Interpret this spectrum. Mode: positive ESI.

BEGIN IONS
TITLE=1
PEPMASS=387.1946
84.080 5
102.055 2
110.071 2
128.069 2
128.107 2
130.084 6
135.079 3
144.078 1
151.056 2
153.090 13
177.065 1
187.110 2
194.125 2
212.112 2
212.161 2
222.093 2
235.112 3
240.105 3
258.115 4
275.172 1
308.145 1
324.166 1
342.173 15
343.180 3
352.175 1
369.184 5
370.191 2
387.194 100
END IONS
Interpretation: Precursor loses CH3NO to 342.173. By mass alone: 128.107 C7H14NO+, 84.080 C5H10N+. Possible markers: 84.080 (lysine or pipecolate immonium). Formula: undetermined. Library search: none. Retention time: 45 s.

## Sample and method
Source: Homo sapiens
Instrument: maXis
Preparation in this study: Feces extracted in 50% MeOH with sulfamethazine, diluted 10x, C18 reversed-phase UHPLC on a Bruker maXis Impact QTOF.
Sample: clinical group: HIV infection with opioid and methamphetamine addiction; treatment: no buffer; extract: 50% methanol; material: feces; method: C18 RP-UHPLC, Bruker maXis Impact
Study: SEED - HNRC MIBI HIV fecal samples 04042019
